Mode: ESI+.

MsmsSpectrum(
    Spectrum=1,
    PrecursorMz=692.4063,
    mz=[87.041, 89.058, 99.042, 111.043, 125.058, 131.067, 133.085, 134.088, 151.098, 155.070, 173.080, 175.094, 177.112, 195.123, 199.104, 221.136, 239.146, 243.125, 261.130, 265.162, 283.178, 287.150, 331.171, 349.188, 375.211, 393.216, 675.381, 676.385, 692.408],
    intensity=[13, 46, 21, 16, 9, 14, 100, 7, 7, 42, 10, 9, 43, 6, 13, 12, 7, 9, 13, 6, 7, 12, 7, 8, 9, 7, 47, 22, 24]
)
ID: Composition C30H62NO16+; not identified further. A better scan would help confirm this. Elutes at 3.5 min.

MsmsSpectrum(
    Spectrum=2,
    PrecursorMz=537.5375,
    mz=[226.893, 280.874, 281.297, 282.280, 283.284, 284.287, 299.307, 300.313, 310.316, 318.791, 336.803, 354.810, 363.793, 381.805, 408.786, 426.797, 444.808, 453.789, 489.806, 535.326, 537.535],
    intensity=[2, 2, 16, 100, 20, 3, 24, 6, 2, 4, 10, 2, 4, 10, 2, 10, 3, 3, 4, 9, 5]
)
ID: [M+H]+ of C34H68N2O2; a weak lead is N-[2-(hexadecanoylamino)ethyl]hexadecanamide, CCCCCCCCCCCCCCCC(=O)NCCNC(=O)CCCCCCCCCCCCCCC or something close to it. A better scan would help confirm this. (p = 0.64). Elutes at 11.3 min.
Assigned peaks: m/z 282.280 C18H36NO+; m/z 299.307 C18H39N2O+; m/z 537.535 C34H69N2O2+ precursor
Structure candidates for C34H68N2O2 [M+H]+, most likely first: N-[2-(hexadecanoylamino)ethyl]hexadecanamide, CCCCCCCCCCCCCCCC(=O)NCCNC(=O)CCCCCCCCCCCCCCC 0.64; other 0.36

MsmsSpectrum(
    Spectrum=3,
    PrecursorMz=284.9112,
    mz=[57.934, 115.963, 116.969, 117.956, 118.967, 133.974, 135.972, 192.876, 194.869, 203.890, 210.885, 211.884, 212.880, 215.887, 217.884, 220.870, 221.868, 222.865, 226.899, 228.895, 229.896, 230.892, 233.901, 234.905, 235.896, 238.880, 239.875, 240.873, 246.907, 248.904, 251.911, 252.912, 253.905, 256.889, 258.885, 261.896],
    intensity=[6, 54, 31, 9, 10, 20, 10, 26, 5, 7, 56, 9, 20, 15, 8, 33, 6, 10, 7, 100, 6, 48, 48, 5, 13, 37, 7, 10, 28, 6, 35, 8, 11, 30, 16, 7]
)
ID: Reads as inorganic or metal-containing ion. (p = 0.80). Elutes at 10.9 min.

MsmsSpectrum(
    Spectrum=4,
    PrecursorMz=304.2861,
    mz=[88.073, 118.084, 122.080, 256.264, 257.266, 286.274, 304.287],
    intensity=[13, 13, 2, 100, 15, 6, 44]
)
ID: [M+H]+ of C17H37NO3; a weak lead is N,N-bis(2-hydroxyethyl)tridecan-1-amine oxide, CCCCCCCCCCCCC[N+]([O-])(CCO)CCO or something close to it. Class: Organonitrogen compounds. (p = 0.69). Elutes at 5.8 min.
Assigned peaks: m/z 256.264 C16H34NO+ (loss of CH4O2); m/z 286.274 C17H36NO2+ (loss of H2O); m/z 304.287 C17H38NO3+ precursor
Structure candidates for C17H37NO3 [M+H]+, most likely first: N,N-bis(2-hydroxyethyl)tridecan-1-amine oxide, CCCCCCCCCCCCC[N+]([O-])(CCO)CCO 0.69; other 0.31

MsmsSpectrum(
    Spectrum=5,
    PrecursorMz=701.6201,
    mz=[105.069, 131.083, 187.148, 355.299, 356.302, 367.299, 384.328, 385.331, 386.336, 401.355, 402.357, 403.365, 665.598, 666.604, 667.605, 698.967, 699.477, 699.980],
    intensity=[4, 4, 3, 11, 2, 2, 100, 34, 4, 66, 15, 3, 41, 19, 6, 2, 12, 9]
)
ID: Ion formula probably C44H81N2O4+. (p = 0.67). Elutes at 9.1 min.
Assigned peaks: m/z 355.299 C25H39O+; m/z 401.355 C26H45N2O+; m/z 665.598 C44H77N2O2+ (loss of 2 H2O)
Structure candidates for C44H80N2O4 [M+H]+, most likely first: CCCCCCC(O)CCCCCCCCCCC(=O)NCc1cccc(CNC(=O)CCCCCCCCCCC(O)CCCCCC)c1 0.28; CCCCCCC(O)CCCCCCCCCCC(=O)NCc1ccc(CNC(=O)CCCCCCCCCCC(O)CCCCCC)cc1 0.17; CCCCCCCC(O)CCCCCCCCCC(=O)NCc1cccc(CNC(=O)CCCCCCCCCC(O)CCCCCCC)c1 0.03; other 0.52

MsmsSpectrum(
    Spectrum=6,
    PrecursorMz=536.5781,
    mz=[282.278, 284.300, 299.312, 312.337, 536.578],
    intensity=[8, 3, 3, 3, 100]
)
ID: Ion formula probably C36H74NO+. (p = 0.90). Elutes at 9.4 min.
Assigned peaks: m/z 282.278 C18H36NO+; m/z 536.578 C36H74NO+ precursor
Structure candidates for C36H73NO [M+H]+, most likely first: N-octadecyloctadecanamide, CCCCCCCCCCCCCCCCCCNC(=O)CCCCCCCCCCCCCCCCC 0.33; 16-methyl-N-(16-methylheptadecyl)heptadecanamide, CC(C)CCCCCCCCCCCCCCCNC(=O)CCCCCCCCCCCCCCC(C)C 0.05; other 0.62

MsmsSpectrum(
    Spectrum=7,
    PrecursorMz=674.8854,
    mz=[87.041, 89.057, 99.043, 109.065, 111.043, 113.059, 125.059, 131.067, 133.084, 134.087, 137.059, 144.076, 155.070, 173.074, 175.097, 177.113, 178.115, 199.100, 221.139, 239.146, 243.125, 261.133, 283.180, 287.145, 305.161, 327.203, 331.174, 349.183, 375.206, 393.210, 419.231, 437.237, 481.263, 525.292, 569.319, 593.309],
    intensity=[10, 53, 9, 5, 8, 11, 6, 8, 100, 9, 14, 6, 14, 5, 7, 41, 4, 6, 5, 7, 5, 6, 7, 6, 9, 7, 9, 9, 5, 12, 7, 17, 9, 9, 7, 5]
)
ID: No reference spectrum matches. No formula scored well. By mass alone: 144.076 C5H10N3O2+, 109.065 C7H9O+. Elutes at 4.0 min.

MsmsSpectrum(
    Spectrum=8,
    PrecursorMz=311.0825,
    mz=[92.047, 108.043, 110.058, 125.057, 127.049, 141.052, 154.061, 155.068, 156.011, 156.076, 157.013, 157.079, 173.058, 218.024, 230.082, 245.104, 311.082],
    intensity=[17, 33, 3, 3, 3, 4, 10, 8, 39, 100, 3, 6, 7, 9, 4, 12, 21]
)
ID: Likely Sulfadimethoxine, COc1cc(NS(=O)(=O)c2ccc(N)cc2)nc(OC)n1 (C12H14N4O4S, [M+H]+). (p = 0.79). Elutes at 3.9 min.
Assigned peaks: m/z 154.061 C6H8N3O2+ (piece *Nc1cc(OC)nc(OC)n1); m/z 156.011 C6H6NO2S+ (piece *S(=O)(=O)c1ccc(N)cc1); m/z 156.076 C6H10N3O2+ (piece *Nc1cc(OC)nc(OC)n1); m/z 218.024 C6H8N3O4S+ (piece *S(=O)(=O)Nc1cc(OC)nc(OC)n1); m/z 245.104 C12H13N4O2+ (loss of H2O2S); m/z 311.082 C12H15N4O4S+ precursor
Structure candidates for C12H14N4O4S [M+H]+, most likely first: Sulfadimethoxine, COc1cc(NS(=O)(=O)c2ccc(N)cc2)nc(OC)n1 0.79; sulphamoprine, COc1cc(OC)nc(NS(=O)(=O)c2ccc(N)cc2)n1 0.09; Sulfadoxine, COc1ncnc(NS(=O)(=O)c2ccc(N)cc2)c1OC 0.05; other 0.07

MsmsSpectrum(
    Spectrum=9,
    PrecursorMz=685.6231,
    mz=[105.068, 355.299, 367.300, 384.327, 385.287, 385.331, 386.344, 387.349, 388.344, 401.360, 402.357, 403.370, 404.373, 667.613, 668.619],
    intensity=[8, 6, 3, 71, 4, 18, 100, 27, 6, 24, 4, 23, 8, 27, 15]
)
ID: Ion formula probably C44H81N2O3+. (p = 0.59). Elutes at 10.5 min.
Assigned peaks: m/z 355.299 C25H39O+; m/z 384.327 C26H42NO+; m/z 386.344 C26H44NO+; m/z 403.370 C26H47N2O+; m/z 667.613 C44H79N2O2+ (loss of H2O); m/z 668.619 C44H80N2O2+•
Structure candidates for C44H80N2O3 [M+H]+, most likely first: CCCCCCCCCCCCCCCCCC(=O)NCc1cccc(CNC(=O)CCCCCCCCCCC(O)CCCCCC)c1 0.26; other 0.74

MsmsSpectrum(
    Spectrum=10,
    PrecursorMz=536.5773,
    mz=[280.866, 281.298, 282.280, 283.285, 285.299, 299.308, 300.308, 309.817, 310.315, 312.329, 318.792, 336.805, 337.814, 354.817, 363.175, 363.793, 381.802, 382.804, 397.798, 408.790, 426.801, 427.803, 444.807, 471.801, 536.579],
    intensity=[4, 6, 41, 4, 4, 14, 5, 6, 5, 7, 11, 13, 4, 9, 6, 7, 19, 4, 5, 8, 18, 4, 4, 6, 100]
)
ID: Reads as inorganic or metal-containing ion. (p = 0.80). Elutes at 10.4 min.

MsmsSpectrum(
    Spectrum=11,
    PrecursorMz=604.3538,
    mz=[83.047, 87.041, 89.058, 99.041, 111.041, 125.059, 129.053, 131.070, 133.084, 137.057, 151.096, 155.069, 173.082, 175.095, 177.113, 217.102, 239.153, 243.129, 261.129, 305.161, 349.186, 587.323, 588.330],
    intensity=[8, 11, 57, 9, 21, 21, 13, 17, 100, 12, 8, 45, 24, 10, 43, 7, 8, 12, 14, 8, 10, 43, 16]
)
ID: Composition C26H54NO14+; not identified further. A better scan would help confirm this. Elutes at 3.3 min.

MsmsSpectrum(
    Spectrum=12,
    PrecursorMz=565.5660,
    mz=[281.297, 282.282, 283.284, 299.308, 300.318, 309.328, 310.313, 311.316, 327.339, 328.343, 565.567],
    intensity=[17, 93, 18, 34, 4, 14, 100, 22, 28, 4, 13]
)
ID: Ion formula probably C36H73N2O2+. The call may need more than this one scan. Elutes at 9.3 min.

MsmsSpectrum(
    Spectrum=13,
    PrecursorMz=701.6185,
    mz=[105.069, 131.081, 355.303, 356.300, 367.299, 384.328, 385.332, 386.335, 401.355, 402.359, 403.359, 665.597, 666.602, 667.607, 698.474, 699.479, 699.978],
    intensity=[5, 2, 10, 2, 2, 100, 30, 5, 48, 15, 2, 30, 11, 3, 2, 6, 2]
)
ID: Ion formula probably C44H81N2O4+. (p = 0.67). Elutes at 9.1 min.
Assigned peaks: m/z 384.328 C26H42NO+; m/z 401.355 C26H45N2O+; m/z 665.597 C44H77N2O2+ (loss of 2 H2O)
Structure candidates for C44H80N2O4 [M+H]+, most likely first: CCCCCCC(O)CCCCCCCCCCC(=O)NCc1cccc(CNC(=O)CCCCCCCCCCC(O)CCCCCC)c1 0.28; CCCCCCC(O)CCCCCCCCCCC(=O)NCc1ccc(CNC(=O)CCCCCCCCCCC(O)CCCCCC)cc1 0.17; CCCCCCCC(O)CCCCCCCCCC(=O)NCc1cccc(CNC(=O)CCCCCCCCCC(O)CCCCCCC)c1 0.03; other 0.52

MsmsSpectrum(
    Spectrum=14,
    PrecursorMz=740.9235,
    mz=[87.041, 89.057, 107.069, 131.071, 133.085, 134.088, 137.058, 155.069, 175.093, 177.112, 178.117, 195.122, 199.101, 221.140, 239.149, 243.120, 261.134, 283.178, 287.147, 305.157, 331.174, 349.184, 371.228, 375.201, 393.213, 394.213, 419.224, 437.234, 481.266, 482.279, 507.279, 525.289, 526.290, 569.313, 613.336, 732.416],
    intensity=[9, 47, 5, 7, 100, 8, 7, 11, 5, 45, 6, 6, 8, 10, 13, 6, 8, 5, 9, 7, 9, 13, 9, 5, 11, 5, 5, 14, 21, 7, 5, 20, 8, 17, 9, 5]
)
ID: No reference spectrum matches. No formula scored well. By mass alone: 131.071 C6H11O3+, 107.069 C4H11O3+. Elutes at 4.0 min.

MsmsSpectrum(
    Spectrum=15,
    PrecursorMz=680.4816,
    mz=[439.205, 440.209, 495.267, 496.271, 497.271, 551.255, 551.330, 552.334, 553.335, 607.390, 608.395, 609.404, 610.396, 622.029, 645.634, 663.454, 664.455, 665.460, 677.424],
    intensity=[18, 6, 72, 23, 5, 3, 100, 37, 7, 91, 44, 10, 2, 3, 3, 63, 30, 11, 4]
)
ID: Likely Tris(2,4-di-tert-butylphenyl)phosphate, CC(C)(C)c1ccc(OP(=O)(Oc2ccc(C(C)(C)C)cc2C(C)(C)C)Oc2ccc(C(C)(C)C)cc2C(C)(C)C)c(C(C)(C)C)c1 (C42H63O4P, [M+NH4]+). Class: Organic phosphoric acids and derivatives. (p = 0.80). Elutes at 11.3 min.
Assigned peaks: m/z 439.205 C26H32O4P+; m/z 495.267 C30H40O4P+; m/z 551.330 C34H48O4P+; m/z 607.390 C38H56O4P+ (loss of C4H11N); m/z 609.404 C38H58O4P+ (loss of C4H9N); m/z 663.454 C42H64O4P+ (loss of NH3)
Structure candidates for C42H63O4P [M+NH4]+, most likely first: Tris(2,4-di-tert-butylphenyl)phosphate, CC(C)(C)c1ccc(OP(=O)(Oc2ccc(C(C)(C)C)cc2C(C)(C)C)Oc2ccc(C(C)(C)C)cc2C(C)(C)C)c(C(C)(C)C)c1 0.80; other 0.20

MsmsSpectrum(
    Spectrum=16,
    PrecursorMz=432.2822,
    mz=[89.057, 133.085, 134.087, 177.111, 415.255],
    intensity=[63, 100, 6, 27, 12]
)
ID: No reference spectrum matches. No formula scored well. Precursor loses NH3 to 415.255. Elutes at 3.0 min.

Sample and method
Organism: Leptospira
MS platform: maXis
This injection: strain: V10; medium: minimal medium; method: C18 LC-MS/MS positive mode, maXis
Data set: Leptospira-media-test
